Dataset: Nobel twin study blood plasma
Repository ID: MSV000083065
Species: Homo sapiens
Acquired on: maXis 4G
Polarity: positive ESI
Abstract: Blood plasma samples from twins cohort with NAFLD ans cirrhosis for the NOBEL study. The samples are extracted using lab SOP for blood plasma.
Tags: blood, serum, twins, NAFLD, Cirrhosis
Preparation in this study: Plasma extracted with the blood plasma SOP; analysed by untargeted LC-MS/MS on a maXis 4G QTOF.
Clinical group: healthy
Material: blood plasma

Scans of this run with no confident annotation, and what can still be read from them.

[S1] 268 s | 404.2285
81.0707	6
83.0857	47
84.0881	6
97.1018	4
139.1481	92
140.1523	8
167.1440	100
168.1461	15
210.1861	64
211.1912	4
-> Ranked ion formulas (unconfirmed): C19H34NO8+ (62% of fragment height). If right, neutral C19H30O8, [M+NH4]+. Under C19H34NO8+: peaks explained: 210.1861 C13H24NO+, 167.1440 C11H19O+, 139.1481 C10H19+, 97.1018 C7H13+, 83.0857 C6H11+, 81.0707 C6H9+.

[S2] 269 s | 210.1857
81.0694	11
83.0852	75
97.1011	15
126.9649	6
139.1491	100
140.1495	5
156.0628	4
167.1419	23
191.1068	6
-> Composition C13H24NO+; not identified further. A better scan would help confirm this.
Assigned peaks: 81.0694 = C6H9+ | 83.0852 = C6H11+ | 97.1011 = C7H13+ | 139.1491 = C10H19+ (C3H5NO lost)

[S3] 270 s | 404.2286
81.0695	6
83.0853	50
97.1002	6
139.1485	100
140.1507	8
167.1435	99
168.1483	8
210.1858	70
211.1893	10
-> Ranked ion formulas (unconfirmed): C19H34NO8+ (61% of fragment height). If right, neutral C19H30O8, [M+NH4]+. Under C19H34NO8+: fragments: 210.1858 C13H24NO+, 167.1435 C11H19O+, 139.1485 C10H19+, 83.0853 C6H11+, 81.0695 C6H9+.

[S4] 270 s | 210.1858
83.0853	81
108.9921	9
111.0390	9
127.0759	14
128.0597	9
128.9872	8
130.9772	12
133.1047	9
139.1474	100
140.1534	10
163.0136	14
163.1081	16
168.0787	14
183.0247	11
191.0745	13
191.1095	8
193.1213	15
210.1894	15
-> Tentative composition C13H24NO+.
Assigned peaks: 83.0853 = C6H11+ | 139.1474 = C10H19+ (C3H5NO lost)

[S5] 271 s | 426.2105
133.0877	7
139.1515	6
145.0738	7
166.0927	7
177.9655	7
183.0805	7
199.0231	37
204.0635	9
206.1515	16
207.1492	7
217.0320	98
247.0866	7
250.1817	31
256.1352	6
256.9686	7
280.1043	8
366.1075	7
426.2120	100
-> Tentative composition C19H33NNaO8+. A better scan would help confirm this.
Assigned peaks: 183.0805 = C13H11O+ | 204.0635 = C9H11NNaO3+ | 206.1515 = C11H21NNaO+ | 217.0320 = C6H10NaO7+ | 280.1043 = C10H18NO8+ | 426.2120 = C19H33NNaO8+ (precursor)

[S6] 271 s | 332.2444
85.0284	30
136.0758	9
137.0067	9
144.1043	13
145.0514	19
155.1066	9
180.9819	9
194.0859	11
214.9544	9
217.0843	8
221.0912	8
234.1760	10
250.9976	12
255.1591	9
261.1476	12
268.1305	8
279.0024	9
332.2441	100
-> Composition C17H34NO5+; not identified further. A better scan would help confirm this.

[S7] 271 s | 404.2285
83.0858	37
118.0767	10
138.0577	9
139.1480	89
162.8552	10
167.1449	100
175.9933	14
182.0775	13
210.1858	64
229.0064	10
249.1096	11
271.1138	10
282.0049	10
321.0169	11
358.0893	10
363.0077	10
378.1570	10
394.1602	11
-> Tentative composition C19H34NO8+. This ion alone may not settle the call.
Assigned peaks: 83.0858 = C6H11+ | 139.1480 = C10H19+ | 210.1858 = C13H24NO+

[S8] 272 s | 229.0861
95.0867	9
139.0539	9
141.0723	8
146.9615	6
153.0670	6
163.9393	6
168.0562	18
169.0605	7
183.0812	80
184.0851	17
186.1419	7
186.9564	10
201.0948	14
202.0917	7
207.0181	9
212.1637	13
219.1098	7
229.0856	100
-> Composition C14H13O3+; not identified further.

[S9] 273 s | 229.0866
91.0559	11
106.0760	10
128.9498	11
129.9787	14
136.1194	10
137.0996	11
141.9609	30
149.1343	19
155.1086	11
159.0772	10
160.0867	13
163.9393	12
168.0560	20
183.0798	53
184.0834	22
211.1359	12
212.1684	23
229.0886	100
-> By mass alone: 168.0560 C10H6N3+.

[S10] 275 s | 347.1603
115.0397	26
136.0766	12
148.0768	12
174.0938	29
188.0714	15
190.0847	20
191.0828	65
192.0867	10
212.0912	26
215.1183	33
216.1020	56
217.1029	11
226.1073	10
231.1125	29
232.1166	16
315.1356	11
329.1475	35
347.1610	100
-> Ion C18H23N2O5+, likely [M+H]+ of C18H22N2O5; structure open.
Assigned peaks: 115.0397 = C5H7O3+ | 136.0766 = C8H10NO+ | 148.0768 = C9H10NO+ | 188.0714 = C11H10NO2+ | 191.0828 = C10H11N2O2+ | 212.0912 = C10H14NO4+ | 215.1183 = C13H15N2O+ | 216.1020 = C13H14NO2+ | 226.1073 = C11H16NO4+ | 231.1125 = C13H15N2O2+ | 315.1356 = C17H19N2O4+ (CH4O lost) | 347.1610 = C18H23N2O5+ (precursor)

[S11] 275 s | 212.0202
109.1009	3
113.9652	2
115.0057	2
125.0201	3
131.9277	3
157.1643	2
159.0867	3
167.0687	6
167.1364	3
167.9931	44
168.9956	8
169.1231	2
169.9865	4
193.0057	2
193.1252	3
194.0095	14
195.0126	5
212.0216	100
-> Tentative composition C9H10NOS2+.
Assigned peaks: 167.9931 = C7H6NS2+ (C2H4O lost) | 194.0095 = C9H8NS2+ (H2O lost) | 212.0216 = C9H10NOS2+ (precursor)
Possible structures for C9H9NOS2 [M+H]+ (probability): 2-(1,3-benzothiazol-2-ylsulfanyl)ethanol, OCCSc1nc2ccccc2s1 (39%) | other (61%)

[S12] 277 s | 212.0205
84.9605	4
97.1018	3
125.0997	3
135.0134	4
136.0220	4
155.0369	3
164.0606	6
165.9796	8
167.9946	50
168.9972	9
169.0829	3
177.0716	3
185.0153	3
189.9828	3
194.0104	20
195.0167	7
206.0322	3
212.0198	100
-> Ion C9H10NOS2+, likely [M+H]+ of C9H9NOS2; structure open.
Assigned peaks: 136.0220 = C7H6NS+ (C2H4OS lost) | 167.9946 = C7H6NS2+ (C2H4O lost) | 194.0104 = C9H8NS2+ (H2O lost) | 212.0198 = C9H10NOS2+ (precursor)
Possible structures for C9H9NOS2 [M+H]+ (probability): 2-(1,3-benzothiazol-2-ylsulfanyl)ethanol, OCCSc1nc2ccccc2s1 (39%) | other (61%)

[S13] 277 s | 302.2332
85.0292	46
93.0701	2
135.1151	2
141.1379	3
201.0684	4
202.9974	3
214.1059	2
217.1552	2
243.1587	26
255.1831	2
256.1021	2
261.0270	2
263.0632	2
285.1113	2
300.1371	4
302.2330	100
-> Tentative composition C16H32NO4+.
Assigned peaks: 85.0292 = C4H5O2+ | 93.0701 = C7H9+ | 243.1587 = C13H23O4+ (C3H9N lost) | 302.2330 = C16H32NO4+ (precursor)

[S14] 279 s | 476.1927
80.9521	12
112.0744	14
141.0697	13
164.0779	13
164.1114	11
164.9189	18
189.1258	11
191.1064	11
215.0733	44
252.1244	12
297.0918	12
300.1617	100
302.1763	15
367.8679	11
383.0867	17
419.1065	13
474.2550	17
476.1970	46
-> Tentative composition C24H30NO9+. A better scan would help confirm this.

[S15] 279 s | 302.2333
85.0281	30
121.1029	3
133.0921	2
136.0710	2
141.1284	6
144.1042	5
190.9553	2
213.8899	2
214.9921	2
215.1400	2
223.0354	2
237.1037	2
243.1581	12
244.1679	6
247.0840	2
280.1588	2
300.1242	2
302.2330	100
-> Tentative composition C16H32NO4+. Likely class: Fatty Acyls.
Assigned peaks: 85.0281 = C4H5O2+ | 141.1284 = C9H17O+ | 302.2330 = C16H32NO4+ (precursor)

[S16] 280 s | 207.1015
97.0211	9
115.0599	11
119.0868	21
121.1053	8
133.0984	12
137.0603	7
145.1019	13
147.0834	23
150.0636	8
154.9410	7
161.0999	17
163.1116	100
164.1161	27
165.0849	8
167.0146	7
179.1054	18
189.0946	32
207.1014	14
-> Composition C12H15O3+; not identified further.

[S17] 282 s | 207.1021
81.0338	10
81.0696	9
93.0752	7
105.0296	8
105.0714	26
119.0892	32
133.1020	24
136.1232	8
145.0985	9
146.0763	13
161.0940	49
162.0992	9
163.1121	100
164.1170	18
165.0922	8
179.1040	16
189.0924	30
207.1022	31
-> Composition C12H15O3+; not identified further.

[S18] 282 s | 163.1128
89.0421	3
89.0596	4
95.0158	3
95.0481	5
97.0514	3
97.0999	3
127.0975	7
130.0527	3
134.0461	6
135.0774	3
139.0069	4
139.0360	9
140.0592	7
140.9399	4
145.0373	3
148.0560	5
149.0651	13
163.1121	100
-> Not annotated.

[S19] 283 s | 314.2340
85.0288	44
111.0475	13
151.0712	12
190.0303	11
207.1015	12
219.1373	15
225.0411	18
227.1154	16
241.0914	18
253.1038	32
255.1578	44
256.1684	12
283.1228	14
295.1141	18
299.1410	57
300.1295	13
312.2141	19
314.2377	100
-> By mass alone: 85.0288 C4H5O2+.

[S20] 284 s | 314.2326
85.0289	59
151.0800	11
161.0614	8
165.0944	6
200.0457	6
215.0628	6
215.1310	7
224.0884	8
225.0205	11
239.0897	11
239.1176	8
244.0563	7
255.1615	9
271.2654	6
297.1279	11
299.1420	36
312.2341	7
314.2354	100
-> By mass alone: 85.0289 C4H5O2+.

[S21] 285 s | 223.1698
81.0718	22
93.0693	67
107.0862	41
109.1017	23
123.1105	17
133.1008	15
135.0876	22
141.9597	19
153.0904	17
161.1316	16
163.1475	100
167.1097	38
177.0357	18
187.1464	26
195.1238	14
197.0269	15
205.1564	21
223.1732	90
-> By mass alone: 133.1008 C10H13+, 109.1017 C8H13+, 107.0862 C8H11+.

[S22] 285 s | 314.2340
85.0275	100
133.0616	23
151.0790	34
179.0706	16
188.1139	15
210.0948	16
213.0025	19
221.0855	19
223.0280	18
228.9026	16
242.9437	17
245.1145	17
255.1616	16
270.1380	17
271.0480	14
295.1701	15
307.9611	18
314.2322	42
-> Composition C17H32NO4+; not identified further. A better scan would help confirm this. Some main peaks are unassigned, so the spectrum may be mixed.

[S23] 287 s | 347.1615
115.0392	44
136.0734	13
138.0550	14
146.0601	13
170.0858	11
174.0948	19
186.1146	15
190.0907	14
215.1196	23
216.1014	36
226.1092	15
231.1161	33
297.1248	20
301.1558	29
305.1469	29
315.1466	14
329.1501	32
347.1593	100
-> Tentative composition C18H23N2O5+. A better scan would help confirm this.

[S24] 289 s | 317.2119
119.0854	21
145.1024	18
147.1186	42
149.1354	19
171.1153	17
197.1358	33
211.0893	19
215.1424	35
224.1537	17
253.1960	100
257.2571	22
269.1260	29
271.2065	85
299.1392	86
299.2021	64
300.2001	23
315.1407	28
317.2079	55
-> Mass differences fit H2O to 299.2021, CH2O2 to 271.2065, CH2O2 + H2O to 253.1960. By mass alone: 119.0854 C9H11+.

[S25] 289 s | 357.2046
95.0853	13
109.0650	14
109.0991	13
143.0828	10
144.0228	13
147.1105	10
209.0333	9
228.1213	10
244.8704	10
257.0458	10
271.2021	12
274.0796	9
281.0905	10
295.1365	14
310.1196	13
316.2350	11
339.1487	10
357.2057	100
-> Tentative composition C20H30NaO4+.
